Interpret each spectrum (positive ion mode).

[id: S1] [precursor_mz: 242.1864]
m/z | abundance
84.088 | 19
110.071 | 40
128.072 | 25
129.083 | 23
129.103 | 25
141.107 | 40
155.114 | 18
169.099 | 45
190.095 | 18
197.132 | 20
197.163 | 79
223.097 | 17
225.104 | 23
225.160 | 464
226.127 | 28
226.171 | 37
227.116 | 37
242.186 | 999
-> Ion formula C12H24N3O2+; adduct and structure open. A better scan would help confirm this. tR 56 s.
Peak formulas, by exact mass: 242.186 = C12H24N3O2+ precursor; 225.160 = C12H21N2O2+ loss of NH3; 197.163 = C11H21N2O+ loss of CH3NO; 129.103 = C6H13N2O+; 128.072 = C6H10NO2+; 110.071 = C5H8N3+
Ranked candidates for C12H23N3O2 [M+H]+: 3-(4-aminobutyl)-6-(2-methylpropyl)piperazine-2,5-dione, CC(C)CC1NC(=O)C(CCCCN)NC1=O, p=33%; 3-(4-aminobutyl)-6-[(2S)-butan-2-yl]piperazine-2,5-dione, CCC(C)C1NC(=O)C(CCCCN)NC1=O (in silico), p=8%; none of these, p=59%

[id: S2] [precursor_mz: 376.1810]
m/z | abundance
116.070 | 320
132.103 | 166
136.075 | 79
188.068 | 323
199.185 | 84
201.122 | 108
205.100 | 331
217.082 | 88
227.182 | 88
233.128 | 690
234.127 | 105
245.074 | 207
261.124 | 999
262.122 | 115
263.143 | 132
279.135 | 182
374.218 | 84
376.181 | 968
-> Low-mass fragments fit 116.070 C5H10NO2+. Formula: undetermined. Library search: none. tR 66 s.

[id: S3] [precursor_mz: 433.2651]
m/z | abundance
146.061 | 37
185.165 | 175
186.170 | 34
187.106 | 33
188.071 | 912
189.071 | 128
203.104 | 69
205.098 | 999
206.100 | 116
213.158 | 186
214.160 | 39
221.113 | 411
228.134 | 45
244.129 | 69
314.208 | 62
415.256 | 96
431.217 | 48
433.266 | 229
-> Ion C19H37N4O7+, likely [M+H]+ of C19H36N4O7; structure open. tR 67 s.
Peak formulas, by exact mass: 415.256 = C19H35N4O6+ loss of H2O; 314.208 = C15H28N3O4+; 244.129 = C10H18N3O4+; 228.134 = C10H18N3O3+; 221.113 = C8H17N2O5+; 213.158 = C11H21N2O2+; 205.098 = C11H13N2O2+; 189.071 = C15H9+; 188.071 = C11H10NO2+; 185.165 = C10H21N2O+
Ranked candidates for C19H36N4O7 [M+H]+: CCC(C)C(N)C(=O)NC(C(=O)NC(C(=O)NC(C(=O)O)C(C)O)C(C)O)C(C)C (in silico), p=6%; CC(C)CC(N)C(=O)NC(C(=O)NC(C(=O)NC(C(=O)O)C(C)O)C(C)O)C(C)C (in silico), p=6%; none of these, p=88%

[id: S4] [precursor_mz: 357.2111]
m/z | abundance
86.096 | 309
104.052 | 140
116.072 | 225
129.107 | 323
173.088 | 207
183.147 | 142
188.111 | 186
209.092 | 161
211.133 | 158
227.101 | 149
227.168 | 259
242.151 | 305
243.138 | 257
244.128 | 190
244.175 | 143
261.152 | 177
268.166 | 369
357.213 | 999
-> Best ion formula, uncertain: C16H29N4O5+. The call may need more than this one scan. tR 73 s.
Peak formulas, by exact mass: 357.213 = C16H29N4O5+ precursor; 268.166 = C13H22N3O3+ loss of C3H7NO2; 244.128 = C10H18N3O4+; 242.151 = C11H20N3O3+; 227.101 = C10H15N2O4+; 211.133 = C12H19O3+; 209.092 = C10H13N2O3+; 116.072 = C5H10NO2+; 86.096 = C5H12N+
Ranked candidates for C16H28N4O5 [M+H]+: Gln-Pro-Leu, CC(C)CC(NC(=O)C1CCCN1C(=O)C(N)CCC(N)=O)C(=O)O, p=15%; Gln-Pro-Ile, CCC(C)C(NC(=O)C1CCCN1C(=O)C(N)CCC(N)=O)C(=O)O, p=8%; none of these, p=77%

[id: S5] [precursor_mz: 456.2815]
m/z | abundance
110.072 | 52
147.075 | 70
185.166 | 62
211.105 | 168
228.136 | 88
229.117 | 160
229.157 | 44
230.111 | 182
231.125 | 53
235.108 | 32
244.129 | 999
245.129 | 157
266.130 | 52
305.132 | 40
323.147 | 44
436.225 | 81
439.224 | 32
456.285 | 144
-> Best ion formula, uncertain: C21H38N5O6+. A better scan would help confirm this. tR 83 s.
Peak formulas, by exact mass: 456.285 = C21H38N5O6+ precursor; 323.147 = C17H23O6+; 245.129 = C14H17N2O2+; 244.129 = C10H18N3O4+; 229.117 = C10H17N2O4+; 185.166 = C10H21N2O+; 147.075 = C5H11N2O3+; 110.072 = C5H8N3+

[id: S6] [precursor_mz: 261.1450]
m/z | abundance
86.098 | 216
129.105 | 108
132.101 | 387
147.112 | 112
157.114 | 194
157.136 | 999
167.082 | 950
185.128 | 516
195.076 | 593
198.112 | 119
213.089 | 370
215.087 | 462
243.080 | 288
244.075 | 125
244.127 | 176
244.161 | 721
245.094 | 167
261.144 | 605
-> Ion formula C11H21N2O5+; adduct and structure open. A better scan would help confirm this. tR 85 s.

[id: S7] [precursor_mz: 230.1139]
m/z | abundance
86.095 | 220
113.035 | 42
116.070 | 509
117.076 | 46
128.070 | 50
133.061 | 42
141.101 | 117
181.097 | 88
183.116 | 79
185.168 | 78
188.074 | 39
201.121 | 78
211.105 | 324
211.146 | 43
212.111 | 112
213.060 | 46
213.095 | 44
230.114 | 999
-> Low-mass fragments fit 116.070 C5H10NO2+, 86.095 C5H12N+. Often a marker: 86.095 (leucine or isoleucine immonium); isomers are possible. Formula: undetermined. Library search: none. tR 87 s.

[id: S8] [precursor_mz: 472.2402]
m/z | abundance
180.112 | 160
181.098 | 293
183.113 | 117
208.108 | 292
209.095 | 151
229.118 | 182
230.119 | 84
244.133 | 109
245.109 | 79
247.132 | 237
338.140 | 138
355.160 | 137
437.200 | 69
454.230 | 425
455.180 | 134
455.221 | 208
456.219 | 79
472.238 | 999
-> Ion C20H34N5O8+, likely [M+H]+ of C20H33N5O8; structure open. tR 96 s.
Peak formulas, by exact mass: 472.238 = C20H34N5O8+ precursor; 454.230 = C20H32N5O7+ loss of H2O; 437.200 = C20H29N4O7+ loss of H2O + NH3; 355.160 = C15H23N4O6+; 247.132 = C15H19O3+; 244.133 = C15H18NO2+; 229.118 = C10H17N2O4+; 209.095 = C15H13O+; 208.108 = C10H14N3O2+; 183.113 = C9H15N2O2+; 181.098 = C9H13N2O2+; 180.112 = C9H14N3O+

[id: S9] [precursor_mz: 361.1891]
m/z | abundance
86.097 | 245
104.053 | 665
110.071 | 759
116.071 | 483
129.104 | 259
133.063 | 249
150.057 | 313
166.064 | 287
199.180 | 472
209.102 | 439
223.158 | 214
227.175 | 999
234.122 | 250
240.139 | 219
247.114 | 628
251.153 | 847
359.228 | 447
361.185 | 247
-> Low-mass fragments fit 129.104 C6H13N2O+, 116.071 C5H10NO2+, 86.097 C5H12N+. Often a marker: 86.097 (leucine or isoleucine immonium); isomers are possible. Formula: undetermined. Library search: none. tR 97 s.

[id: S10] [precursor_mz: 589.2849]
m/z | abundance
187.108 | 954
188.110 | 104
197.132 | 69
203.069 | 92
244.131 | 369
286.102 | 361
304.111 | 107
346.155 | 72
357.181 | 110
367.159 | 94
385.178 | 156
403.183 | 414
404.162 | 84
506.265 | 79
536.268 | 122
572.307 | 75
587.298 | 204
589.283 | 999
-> Ion C24H41N6O11+, likely [M+H]+ of C24H40N6O11; structure open. A better scan would help confirm this. tR 99 s.
Peak formulas, by exact mass: 589.283 = C24H41N6O11+ precursor; 357.181 = C15H25N4O6+; 346.155 = C9H24N5O9+; 197.132 = C15H17+; 187.108 = C8H15N2O3+

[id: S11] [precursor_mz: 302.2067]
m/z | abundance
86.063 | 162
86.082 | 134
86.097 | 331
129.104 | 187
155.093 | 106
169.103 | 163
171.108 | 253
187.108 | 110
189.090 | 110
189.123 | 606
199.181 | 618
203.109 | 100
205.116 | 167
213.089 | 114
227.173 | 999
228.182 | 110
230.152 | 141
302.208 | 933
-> Mass differences fit C2H5NO2 to 227.173. Low-mass fragments fit 86.097 C5H12N+. Often a marker: 86.097 (leucine or isoleucine immonium); isomers are possible. Tentative formulas, best first: C14H28N3O4+ (62% of fragment height). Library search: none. tR 103 s.

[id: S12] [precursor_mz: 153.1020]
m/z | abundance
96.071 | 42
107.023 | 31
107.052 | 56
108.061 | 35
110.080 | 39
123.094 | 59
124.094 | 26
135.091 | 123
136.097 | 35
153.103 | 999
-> Best ion formula, uncertain: C8H13N2O+. tR 106 s.

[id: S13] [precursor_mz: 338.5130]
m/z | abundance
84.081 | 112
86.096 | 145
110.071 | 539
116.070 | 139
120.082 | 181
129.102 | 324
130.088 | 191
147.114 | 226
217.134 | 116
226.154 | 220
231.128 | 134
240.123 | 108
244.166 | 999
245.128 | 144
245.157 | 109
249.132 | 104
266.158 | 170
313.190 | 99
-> Low-mass fragments fit 116.070 C5H10NO2+, 86.096 C5H12N+, 84.081 C5H10N+. Formula: undetermined. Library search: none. tR 125 s.

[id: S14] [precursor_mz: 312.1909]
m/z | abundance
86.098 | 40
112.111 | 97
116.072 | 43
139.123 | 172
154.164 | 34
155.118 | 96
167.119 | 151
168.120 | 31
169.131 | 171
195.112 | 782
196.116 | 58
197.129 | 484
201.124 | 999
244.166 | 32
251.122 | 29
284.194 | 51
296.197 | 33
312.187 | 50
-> Low-mass fragments fit 139.123 C8H15N2+, 112.111 C7H14N+. Tentative formulas, best first: C15H26N3O4+ (82% of fragment height). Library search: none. tR 136 s.

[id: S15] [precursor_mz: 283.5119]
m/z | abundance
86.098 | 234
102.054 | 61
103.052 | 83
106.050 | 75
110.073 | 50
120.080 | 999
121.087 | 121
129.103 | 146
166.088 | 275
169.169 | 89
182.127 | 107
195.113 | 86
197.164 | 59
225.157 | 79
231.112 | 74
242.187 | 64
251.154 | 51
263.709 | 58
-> Formula: undetermined. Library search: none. tR 139 s.

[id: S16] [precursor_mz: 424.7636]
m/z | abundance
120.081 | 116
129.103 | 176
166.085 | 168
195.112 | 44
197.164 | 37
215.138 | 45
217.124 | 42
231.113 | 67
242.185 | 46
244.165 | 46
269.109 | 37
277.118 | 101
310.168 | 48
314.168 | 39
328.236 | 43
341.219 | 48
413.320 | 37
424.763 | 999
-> Formula: undetermined. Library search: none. tR 139 s.

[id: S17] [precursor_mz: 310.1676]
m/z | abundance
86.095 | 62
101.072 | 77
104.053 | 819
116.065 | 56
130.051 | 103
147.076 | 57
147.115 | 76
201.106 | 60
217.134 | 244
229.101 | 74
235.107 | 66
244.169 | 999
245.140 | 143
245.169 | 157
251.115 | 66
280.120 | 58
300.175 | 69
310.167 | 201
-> Low-mass fragments fit 101.072 C4H9N2O+, 86.095 C5H12N+. Formula: undetermined. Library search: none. tR 143 s.

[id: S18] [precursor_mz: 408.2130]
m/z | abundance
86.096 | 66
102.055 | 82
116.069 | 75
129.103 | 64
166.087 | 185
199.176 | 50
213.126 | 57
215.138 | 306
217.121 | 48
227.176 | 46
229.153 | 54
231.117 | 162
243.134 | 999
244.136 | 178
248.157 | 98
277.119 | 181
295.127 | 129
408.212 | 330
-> Low-mass fragments fit 116.069 C5H10NO2+, 102.055 C4H8NO2+, 86.096 C5H12N+. Tentative formulas, best first: C20H30N3O6+ (90% of fragment height). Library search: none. tR 161 s.

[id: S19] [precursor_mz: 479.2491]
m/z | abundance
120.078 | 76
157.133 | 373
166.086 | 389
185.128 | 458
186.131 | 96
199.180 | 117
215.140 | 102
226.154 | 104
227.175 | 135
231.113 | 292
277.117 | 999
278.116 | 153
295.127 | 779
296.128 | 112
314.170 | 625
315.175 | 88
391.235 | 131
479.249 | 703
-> Best ion formula, uncertain: C23H35N4O7+. tR 169 s.
Peak formulas, by exact mass: 479.249 = C23H35N4O7+ precursor; 391.235 = C20H31N4O4+ loss of C3H4O3; 314.170 = C14H24N3O5+; 278.116 = C13H16N3O4+; 277.117 = C14H17N2O4+; 231.113 = C13H15N2O2+; 227.175 = C12H23N2O2+; 226.154 = C11H20N3O2+; 215.140 = C10H19N2O3+; 199.180 = C11H23N2O+; 185.128 = C9H17N2O2+; 166.086 = C9H12NO2+; 157.133 = C8H17N2O+

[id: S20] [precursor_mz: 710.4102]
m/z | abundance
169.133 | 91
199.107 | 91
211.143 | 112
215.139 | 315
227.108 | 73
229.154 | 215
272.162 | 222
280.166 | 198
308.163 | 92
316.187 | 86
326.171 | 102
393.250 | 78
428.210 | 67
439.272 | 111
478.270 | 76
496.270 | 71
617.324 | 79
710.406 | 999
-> Formula: undetermined. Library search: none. tR 175 s.

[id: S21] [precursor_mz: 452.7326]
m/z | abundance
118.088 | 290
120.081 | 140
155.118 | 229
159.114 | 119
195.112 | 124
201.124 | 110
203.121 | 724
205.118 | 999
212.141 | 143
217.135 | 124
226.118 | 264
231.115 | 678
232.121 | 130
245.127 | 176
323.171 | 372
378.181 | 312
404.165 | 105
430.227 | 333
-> Low-mass fragments fit 118.088 C5H12NO2+. Formula: undetermined. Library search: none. tR 177 s.

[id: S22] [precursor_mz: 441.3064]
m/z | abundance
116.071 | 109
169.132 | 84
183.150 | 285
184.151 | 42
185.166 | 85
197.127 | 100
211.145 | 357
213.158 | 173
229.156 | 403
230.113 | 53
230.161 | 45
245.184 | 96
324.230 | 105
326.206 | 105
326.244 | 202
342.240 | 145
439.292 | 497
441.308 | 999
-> Ion C22H41N4O5+, likely [M+H]+ of C22H40N4O5; structure open. tR 181 s.
Peak formulas, by exact mass: 441.308 = C22H41N4O5+ precursor; 342.240 = C17H32N3O4+ loss of C5H9NO; 326.244 = C17H32N3O3+; 326.206 = C16H28N3O4+; 245.184 = C12H25N2O3+; 230.113 = C9H16N3O4+; 213.158 = C11H21N2O2+; 211.145 = C11H19N2O2+; 197.127 = C10H17N2O2+; 185.166 = C10H21N2O+; 183.150 = C10H19N2O+; 169.132 = C9H17N2O+; 116.071 = C5H10NO2+

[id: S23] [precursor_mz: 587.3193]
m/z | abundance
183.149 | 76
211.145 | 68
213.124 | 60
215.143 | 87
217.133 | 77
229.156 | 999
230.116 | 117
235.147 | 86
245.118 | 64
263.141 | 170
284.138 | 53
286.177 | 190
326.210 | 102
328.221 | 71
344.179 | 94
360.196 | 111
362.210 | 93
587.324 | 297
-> Ion C29H43N6O7+, likely [M+H]+ of C29H42N6O7; structure open. A better scan would help confirm this. tR 183 s.
Peak formulas, by exact mass: 587.324 = C29H43N6O7+ precursor; 360.196 = C24H26NO2+; 344.179 = C15H26N3O6+; 235.147 = C18H19+; 230.116 = C14H16NO2+; 217.133 = C13H17N2O+; 215.143 = C15H19O+; 213.124 = C10H17N2O3+; 183.149 = C10H19N2O+

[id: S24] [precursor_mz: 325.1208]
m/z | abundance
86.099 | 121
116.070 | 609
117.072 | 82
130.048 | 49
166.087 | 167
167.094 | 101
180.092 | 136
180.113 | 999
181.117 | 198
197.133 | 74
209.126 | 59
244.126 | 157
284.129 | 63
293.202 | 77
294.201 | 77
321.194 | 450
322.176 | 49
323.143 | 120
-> Ion C15H21N2O4S+, likely [M+H]+ of C15H20N2O4S; structure open. Likely class: Carboxylic acids and derivatives. A better scan would help confirm this. tR 193 s.
Peak formulas, by exact mass: 209.126 = C11H17N2O2+; 166.087 = C9H12NO2+; 130.048 = C5H8NO3+; 116.070 = C5H10NO2+
Ranked candidates for C15H20N2O4S [M+H]+: N-formylmethionylphenylalanine, CSCCC(NC=O)C(=O)NC(Cc1ccccc1)C(=O)O, p=47%; none of these, p=53%

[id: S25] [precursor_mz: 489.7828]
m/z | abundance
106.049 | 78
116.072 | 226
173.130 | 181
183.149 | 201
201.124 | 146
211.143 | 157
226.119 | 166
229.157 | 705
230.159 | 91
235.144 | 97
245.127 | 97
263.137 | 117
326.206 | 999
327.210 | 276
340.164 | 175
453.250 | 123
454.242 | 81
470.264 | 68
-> Low-mass fragments fit 116.072 C5H10NO2+, 106.049 C3H8NO3+. Formula: undetermined. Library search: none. tR 197 s.

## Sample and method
Organism or sample type: Staphylococcus haemolyticus
Mass spectrometer: maXis
Medium: Tryptic Soy Broth
Setting: healthy human skin isolate
Material: bacterial culture supernatant extract
Extract: methanol
Title: Staphylococcus healthy skin isolates
